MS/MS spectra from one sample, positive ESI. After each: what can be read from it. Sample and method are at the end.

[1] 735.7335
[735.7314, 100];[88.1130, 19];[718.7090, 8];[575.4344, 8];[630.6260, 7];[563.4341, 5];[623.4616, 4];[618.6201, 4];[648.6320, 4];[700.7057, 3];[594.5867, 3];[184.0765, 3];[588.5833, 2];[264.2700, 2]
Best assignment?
Mass differences fit NH3 to 718.7090. Fragments with one fitting formula: 88.1130 C5H14N+. Observed at 8.5 min.

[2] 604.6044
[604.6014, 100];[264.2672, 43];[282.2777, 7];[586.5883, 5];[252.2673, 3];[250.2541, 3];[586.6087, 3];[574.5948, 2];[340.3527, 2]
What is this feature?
Tentative composition C40H78NO2+. Another ion of the same compound would help confirm this. Observed at 8.4 min.

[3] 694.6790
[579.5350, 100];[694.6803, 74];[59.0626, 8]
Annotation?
Reads as inorganic or metal-containing ion. Observed at 8.7 min.

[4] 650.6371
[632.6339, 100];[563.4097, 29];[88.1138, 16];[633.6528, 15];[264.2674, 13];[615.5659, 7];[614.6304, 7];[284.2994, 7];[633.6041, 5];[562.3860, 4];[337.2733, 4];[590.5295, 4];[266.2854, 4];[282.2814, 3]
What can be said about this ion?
Tentative composition C42H82NO3+. What was isolated is the M+2 isotope of that ion. Observed at 8.6 min.

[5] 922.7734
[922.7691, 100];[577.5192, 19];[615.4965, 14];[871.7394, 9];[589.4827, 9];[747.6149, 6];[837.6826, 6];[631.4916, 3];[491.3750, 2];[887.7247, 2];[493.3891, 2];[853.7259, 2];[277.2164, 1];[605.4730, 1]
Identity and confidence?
Tentative composition C55H104NO9+. Observed at 8.7 min.
Assigned peaks: 277.2164 C18H29O2+; 491.3750 C30H51O5+; 493.3891 C30H53O5+; 577.5192 C37H69O4+; 589.4827 C37H65O5+; 747.6149 C46H83O7+; 837.6826 C50H93O9+ (loss of C5H11N); 922.7691 precursor

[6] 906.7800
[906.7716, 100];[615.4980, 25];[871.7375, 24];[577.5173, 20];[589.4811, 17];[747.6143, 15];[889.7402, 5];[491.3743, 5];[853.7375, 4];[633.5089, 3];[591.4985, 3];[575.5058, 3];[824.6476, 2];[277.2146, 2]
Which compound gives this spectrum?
Ion formula C55H104NO8+; adduct and structure open. Observed at 8.7 min.
Assigned peaks: 491.3743 C30H51O5+; 575.5058 C37H67O4+; 577.5173 C37H69O4+; 589.4811 C37H65O5+; 591.4985 C37H67O5+; 633.5089 C39H69O6+; 747.6143 C46H83O7+; 871.7375 C55H99O7+ (loss of H2O + NH3); 906.7716 precursor

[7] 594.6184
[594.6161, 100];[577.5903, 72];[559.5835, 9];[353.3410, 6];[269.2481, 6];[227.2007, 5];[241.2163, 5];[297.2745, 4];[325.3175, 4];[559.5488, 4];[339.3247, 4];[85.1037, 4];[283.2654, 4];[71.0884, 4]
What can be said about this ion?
Tentative composition C39H80NO2+. This scan alone may not settle the call. Observed at 8.8 min.
Ranked candidates for C39H76O2 [M+NH4]+: henicosyl (Z)-octadec-9-enoate, CCCCCCCCC=CCCCCCCCC(=O)OCCCCCCCCCCCCCCCCCCCCC (0.05); 15-methylhexadecyl (E)-docos-13-enoate, CCCCCCCCC=CCCCCCCCCCCCC(=O)OCCCCCCCCCCCCCCC(C)C (0.04); something else (0.91)
Assigned peaks: 227.2007 C14H27O2+; 241.2163 C15H29O2+; 269.2481 C17H33O2+; 283.2654 C18H35O2+; 339.3247 C22H43O2+; 353.3410 C23H45O2+; 559.5835 C39H75O+ (loss of H2O + NH3); 577.5903 C39H77O2+ (loss of NH3); 594.6161 precursor

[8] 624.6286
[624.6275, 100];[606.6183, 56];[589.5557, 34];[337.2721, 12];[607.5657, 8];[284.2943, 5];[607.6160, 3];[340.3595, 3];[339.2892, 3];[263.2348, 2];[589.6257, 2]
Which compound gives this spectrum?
Tentatively the lipid Cer 40:0;O2 (C40H81NO3, [M+H]+). This scan alone may not settle the call. Observed at 8.6 min.
Assigned peaks: 284.2943 C18H38NO+; 339.2892 C21H39O3+; 340.3595 C22H46NO+; 606.6183 C40H80NO2+ (loss of H2O); 624.6275 precursor

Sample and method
Sample origin: Mus musculus
Sample: health: diabetic; enos background: +/+; material: plasma; genotype: db/db
Study: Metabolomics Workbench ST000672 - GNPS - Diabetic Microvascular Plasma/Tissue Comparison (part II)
